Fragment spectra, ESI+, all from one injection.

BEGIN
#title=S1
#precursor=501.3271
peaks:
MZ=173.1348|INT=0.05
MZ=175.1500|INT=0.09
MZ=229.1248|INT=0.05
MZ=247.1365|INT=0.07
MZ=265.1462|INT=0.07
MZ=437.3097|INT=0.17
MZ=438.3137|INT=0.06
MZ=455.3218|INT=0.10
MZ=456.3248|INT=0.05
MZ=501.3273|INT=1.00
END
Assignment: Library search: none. No confident formula. Losses from the precursor: CH2O2 to 455.3218, CH2O2 + H2O to 437.3097. It comes off at 381 s.

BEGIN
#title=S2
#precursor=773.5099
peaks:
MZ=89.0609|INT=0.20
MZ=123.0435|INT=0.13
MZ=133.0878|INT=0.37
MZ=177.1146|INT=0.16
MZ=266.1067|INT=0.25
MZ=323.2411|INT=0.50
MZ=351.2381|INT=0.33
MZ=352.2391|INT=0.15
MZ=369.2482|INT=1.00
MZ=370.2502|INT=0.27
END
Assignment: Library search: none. No confident formula. By mass alone: 89.0609 C4H9O2+. It comes off at 362 s.

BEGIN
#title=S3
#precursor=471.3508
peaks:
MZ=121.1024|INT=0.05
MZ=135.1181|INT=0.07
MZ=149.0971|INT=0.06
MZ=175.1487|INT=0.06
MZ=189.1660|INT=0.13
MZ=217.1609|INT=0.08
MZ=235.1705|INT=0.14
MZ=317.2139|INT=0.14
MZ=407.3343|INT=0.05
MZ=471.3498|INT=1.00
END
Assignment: [M+H]+ of C30H46O4, probably enoxolone, CC1(C(=O)O)CCC2(C)CCC3(C)C(=CC(=O)C4C5(C)CCC(O)C(C)(C)C5CCC43C)C2C1. This scan alone may not settle the call. Confidence 0.78. It comes off at 438 s.
Chance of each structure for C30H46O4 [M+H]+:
  enoxolone, CC1(C(=O)O)CCC2(C)CCC3(C)C(=CC(=O)C4C5(C)CCC(O)C(C)(C)C5CCC43C)C2C1: 78%
  not listed: 22%

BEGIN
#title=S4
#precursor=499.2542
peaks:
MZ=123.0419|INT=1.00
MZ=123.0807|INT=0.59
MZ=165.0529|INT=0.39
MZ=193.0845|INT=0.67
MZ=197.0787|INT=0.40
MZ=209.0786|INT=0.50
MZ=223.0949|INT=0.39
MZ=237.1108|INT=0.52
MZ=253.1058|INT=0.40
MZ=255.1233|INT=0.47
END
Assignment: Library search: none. No confident formula. It comes off at 478 s.

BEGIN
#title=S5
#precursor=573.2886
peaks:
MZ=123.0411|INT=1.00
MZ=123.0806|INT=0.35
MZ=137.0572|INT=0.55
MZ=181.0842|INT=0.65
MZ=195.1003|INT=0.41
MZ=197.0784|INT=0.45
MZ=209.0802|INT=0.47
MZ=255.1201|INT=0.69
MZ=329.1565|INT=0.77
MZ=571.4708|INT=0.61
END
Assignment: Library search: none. No confident formula. It comes off at 581 s.

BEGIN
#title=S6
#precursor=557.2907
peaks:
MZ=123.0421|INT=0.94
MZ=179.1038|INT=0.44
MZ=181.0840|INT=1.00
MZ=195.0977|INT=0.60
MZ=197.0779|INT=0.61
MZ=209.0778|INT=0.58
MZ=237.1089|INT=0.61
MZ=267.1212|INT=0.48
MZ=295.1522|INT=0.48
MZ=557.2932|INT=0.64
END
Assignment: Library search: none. No confident formula. It comes off at 563 s.

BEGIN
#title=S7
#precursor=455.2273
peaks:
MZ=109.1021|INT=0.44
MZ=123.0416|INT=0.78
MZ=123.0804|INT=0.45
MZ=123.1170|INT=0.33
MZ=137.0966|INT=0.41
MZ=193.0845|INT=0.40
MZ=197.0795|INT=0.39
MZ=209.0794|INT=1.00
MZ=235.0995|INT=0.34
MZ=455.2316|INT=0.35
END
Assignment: Likely formula C21H36O9 ([M+Na]+, ion C21H36NaO9+). This scan alone may not settle the call. Confidence 0.76. It comes off at 482 s.

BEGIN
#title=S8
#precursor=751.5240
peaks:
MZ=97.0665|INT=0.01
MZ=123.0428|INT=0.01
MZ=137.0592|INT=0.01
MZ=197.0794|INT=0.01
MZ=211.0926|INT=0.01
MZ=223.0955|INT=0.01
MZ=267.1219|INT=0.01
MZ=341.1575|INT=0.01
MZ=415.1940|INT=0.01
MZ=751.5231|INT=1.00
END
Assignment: Ion formula probably C37H76NaO13+. This ion alone may not settle the call. Confidence 0.51. It comes off at 457 s.

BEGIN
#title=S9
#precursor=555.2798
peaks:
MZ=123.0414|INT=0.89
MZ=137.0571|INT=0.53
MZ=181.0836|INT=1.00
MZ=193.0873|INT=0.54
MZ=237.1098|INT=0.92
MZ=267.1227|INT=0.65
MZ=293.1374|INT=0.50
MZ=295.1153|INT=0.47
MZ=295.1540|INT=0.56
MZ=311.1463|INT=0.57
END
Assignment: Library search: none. No confident formula. It comes off at 496 s.

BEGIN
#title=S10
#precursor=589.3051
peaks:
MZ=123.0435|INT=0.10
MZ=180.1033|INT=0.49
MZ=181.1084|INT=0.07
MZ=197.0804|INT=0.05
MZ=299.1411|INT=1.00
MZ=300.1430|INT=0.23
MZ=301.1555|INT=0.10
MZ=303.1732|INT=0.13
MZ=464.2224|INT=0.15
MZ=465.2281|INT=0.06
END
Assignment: Likely formula C33H40N4O6 ([M+H]+, ion C33H41N4O6+). Likely class: Tetrapyrroles and derivatives. This scan alone may not settle the call. Confidence 0.75. It comes off at 422 s.
Chance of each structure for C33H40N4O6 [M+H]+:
  C=CC1=C(C)C(Cc2[nH]c(Cc3[nH]c(CC4NC(=O)C(C)=C4C=C)c(C)c3CCC(=O)O)c(CCC(=O)O)c2C)NC1=O: 16%
  not listed: 84%

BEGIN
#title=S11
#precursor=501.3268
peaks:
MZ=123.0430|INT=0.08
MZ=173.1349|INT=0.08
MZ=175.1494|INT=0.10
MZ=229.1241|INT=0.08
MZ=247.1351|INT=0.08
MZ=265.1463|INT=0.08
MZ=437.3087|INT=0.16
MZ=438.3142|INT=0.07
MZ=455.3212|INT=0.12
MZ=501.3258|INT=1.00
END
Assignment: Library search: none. No confident formula. Losses from the precursor: CH2O2 to 455.3212. It comes off at 383 s.

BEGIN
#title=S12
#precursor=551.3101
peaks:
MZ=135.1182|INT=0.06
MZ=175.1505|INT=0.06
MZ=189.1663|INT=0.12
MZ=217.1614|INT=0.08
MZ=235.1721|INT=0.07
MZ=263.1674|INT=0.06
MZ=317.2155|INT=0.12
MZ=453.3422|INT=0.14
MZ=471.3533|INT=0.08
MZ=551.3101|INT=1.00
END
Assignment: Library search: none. No confident formula. Losses from the precursor: SO3 to 471.3533. By mass alone: 135.1182 C10H15+. It comes off at 371 s.

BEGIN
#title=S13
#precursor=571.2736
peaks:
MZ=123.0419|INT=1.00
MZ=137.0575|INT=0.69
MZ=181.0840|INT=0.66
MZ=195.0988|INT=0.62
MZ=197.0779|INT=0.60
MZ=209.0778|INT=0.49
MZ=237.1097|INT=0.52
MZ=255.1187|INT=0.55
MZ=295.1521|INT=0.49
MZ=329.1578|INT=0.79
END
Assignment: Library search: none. No confident formula. It comes off at 586 s.

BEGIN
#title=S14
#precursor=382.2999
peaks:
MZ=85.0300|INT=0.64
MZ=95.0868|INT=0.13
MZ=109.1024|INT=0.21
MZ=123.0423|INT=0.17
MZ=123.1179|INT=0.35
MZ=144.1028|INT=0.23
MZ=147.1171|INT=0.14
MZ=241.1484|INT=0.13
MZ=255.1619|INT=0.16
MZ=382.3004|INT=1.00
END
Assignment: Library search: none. No confident formula. By mass alone: 144.1028 C7H14NO2+, 123.1179 C9H15+, 109.1024 C8H13+. It comes off at 370 s.

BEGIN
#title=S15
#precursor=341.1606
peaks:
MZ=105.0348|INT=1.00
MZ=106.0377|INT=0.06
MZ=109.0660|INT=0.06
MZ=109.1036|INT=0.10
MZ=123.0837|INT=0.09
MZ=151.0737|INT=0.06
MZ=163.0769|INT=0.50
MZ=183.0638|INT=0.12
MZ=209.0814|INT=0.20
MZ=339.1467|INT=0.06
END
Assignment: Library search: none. Formula candidates: C18H21N4O3+ (83% of fragment height). By mass alone: 109.0660 C7H9O+. It comes off at 433 s.

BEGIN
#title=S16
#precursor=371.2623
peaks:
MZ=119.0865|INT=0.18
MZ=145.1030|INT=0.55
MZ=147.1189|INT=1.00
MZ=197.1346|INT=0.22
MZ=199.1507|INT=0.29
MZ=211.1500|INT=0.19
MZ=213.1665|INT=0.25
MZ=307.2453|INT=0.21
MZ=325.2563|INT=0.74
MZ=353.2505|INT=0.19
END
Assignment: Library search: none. No confident formula. Losses from the precursor: CH2O2 to 325.2563, CH2O2 + H2O to 307.2453. By mass alone: 119.0865 C9H11+. It comes off at 371 s.

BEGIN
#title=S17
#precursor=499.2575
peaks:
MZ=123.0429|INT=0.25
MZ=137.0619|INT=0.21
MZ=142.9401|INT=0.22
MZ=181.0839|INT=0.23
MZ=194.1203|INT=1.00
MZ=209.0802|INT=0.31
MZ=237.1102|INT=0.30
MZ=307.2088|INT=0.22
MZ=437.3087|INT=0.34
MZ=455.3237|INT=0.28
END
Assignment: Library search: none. No confident formula. It comes off at 364 s.

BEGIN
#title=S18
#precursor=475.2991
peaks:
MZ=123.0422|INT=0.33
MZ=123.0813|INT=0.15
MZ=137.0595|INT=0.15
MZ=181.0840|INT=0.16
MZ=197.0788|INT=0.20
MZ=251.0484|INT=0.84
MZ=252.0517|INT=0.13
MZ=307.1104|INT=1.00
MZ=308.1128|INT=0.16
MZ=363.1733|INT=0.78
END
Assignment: Likely formula C28H43O4P ([M+H]+, ion C28H44O4P+). Confidence 0.86. It comes off at 504 s.
Chance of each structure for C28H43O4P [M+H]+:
  bis(2,4-ditert-butylphenyl) hydrogen phosphate, CC(C)(C)c1ccc(OP(=O)(O)Oc2ccc(C(C)(C)C)cc2C(C)(C)C)c(C(C)(C)C)c1: 44%
  bis(2,6-ditert-butylphenyl) hydrogen phosphate, CC(C)(C)c1cccc(C(C)(C)C)c1OP(=O)(O)Oc1c(C(C)(C)C)cccc1C(C)(C)C: 7%
  bis(4-tert-butylphenyl) 2-ethylhexyl phosphate, CCCCC(CC)COP(=O)(Oc1ccc(C(C)(C)C)cc1)Oc1ccc(C(C)(C)C)cc1: 4%
  CC(C)(C)CC(C)(C)c1ccc(OP(=O)(O)Oc2ccc(C(C)(C)CC(C)(C)C)cc2)cc1: 3%
  not listed: 42%

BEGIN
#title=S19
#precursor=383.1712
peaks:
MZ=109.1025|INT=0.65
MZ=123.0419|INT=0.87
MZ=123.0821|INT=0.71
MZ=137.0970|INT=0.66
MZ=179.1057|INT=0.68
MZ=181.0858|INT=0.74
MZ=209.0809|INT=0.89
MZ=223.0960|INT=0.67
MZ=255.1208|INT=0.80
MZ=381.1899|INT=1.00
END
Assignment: Ion formula probably C19H27O8+. This scan alone may not settle the call. It comes off at 438 s.

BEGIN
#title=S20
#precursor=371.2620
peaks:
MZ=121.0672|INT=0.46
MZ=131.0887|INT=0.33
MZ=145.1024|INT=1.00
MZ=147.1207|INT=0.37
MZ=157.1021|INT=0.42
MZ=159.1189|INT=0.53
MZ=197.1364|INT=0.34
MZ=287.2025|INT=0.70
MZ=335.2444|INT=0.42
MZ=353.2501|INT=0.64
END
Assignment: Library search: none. No confident formula. By mass alone: 157.1021 C12H13+, 145.1024 C11H13+. It comes off at 365 s.

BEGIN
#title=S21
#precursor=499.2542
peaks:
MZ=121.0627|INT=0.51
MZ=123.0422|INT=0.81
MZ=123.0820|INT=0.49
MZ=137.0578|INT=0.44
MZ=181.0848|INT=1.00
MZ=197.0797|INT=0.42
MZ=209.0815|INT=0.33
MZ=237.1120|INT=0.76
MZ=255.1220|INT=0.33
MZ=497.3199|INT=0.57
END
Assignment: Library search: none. No confident formula. By mass alone: 123.0820 C8H11O+. It comes off at 473 s.

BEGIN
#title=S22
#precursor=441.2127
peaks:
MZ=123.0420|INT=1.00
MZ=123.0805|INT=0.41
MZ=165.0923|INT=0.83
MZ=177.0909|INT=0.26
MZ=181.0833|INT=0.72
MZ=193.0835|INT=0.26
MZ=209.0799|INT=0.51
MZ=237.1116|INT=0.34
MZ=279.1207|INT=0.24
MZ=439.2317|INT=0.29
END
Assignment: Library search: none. No confident formula. It comes off at 477 s.

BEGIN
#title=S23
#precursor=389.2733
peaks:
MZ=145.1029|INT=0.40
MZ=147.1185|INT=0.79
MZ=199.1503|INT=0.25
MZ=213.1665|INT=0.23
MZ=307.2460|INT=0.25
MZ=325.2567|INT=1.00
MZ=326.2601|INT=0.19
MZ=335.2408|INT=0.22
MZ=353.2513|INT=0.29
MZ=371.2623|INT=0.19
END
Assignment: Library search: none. No confident formula. Losses from the precursor: H2O to 371.2623, 2 H2O to 353.2513, 3 H2O to 335.2408, CH2O2 + H2O to 325.2567. By mass alone: 147.1185 C11H15+. It comes off at 371 s.

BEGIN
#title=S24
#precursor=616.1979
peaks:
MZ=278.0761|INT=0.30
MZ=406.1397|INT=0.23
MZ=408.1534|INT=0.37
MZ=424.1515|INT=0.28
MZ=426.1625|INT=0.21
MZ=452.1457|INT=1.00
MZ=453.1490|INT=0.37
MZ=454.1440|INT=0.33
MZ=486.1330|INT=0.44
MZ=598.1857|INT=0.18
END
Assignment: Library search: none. No confident formula. Losses from the precursor: H2O to 598.1857, C6H10O5 to 454.1440. It comes off at 415 s.

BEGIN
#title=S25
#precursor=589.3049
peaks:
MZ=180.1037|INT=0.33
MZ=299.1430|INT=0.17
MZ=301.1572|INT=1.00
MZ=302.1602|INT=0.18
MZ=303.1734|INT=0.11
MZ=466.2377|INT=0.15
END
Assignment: Ion formula probably C33H41N4O6+. This scan alone may not settle the call. Confidence 0.78. It comes off at 425 s.
Chance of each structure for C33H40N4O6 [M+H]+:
  C=CC1=C(C)C(Cc2[nH]c(Cc3[nH]c(CC4NC(=O)C(C)=C4C=C)c(C)c3CCC(=O)O)c(CCC(=O)O)c2C)NC1=O: 16%
  not listed: 84%

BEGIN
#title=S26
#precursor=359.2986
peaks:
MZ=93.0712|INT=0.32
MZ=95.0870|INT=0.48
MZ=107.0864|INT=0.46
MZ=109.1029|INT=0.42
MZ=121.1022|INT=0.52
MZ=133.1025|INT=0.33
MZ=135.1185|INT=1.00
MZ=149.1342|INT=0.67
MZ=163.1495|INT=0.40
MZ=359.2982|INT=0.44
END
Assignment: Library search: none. No confident formula. By mass alone: 121.1022 C9H13+, 107.0864 C8H11+, 95.0870 C7H11+. It comes off at 367 s.

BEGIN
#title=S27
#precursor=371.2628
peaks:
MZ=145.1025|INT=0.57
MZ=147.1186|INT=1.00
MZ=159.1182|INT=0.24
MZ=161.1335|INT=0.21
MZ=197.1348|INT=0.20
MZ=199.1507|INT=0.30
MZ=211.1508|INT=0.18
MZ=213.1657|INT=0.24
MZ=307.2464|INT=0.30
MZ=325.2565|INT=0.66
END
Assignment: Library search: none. No confident formula. Losses from the precursor: CH2O2 to 325.2565, CH2O2 + H2O to 307.2464. By mass alone: 161.1335 C12H17+, 159.1182 C12H15+, 145.1025 C11H13+. It comes off at 372 s.

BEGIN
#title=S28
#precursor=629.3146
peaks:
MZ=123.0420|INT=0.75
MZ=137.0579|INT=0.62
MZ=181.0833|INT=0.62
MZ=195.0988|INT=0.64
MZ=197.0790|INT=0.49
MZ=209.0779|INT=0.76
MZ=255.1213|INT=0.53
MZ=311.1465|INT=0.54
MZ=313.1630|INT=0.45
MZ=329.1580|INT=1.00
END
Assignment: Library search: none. Formula candidates: C29H50NaO13+ (100% of fragment height). It comes off at 594 s.

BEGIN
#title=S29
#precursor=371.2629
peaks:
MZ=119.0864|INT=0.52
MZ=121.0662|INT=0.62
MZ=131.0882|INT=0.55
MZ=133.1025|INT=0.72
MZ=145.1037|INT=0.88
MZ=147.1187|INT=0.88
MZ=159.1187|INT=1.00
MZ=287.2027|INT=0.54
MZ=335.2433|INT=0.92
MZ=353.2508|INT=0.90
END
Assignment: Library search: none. No confident formula. Losses from the precursor: 2 H2O to 335.2433. By mass alone: 133.1025 C10H13+, 121.0662 C8H9O+, 119.0864 C9H11+. It comes off at 376 s.

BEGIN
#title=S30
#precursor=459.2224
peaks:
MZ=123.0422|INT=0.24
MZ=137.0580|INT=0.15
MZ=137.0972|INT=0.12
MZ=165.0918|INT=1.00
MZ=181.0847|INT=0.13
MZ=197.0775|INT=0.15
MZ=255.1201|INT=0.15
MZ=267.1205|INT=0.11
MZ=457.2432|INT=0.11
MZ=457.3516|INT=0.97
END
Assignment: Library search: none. No confident formula. By mass alone: 137.0972 C9H13O+. It comes off at 474 s.

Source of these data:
Organism or sample type: Homo sapiens
Instrument: maXis
Run details: method: C18 RP-UHPLC, positive ESI, Bruker maXis Impact HD; extract: 90% ethanol, resuspended in 50% methanol; material: feces (swab extract)
Title: feeding study
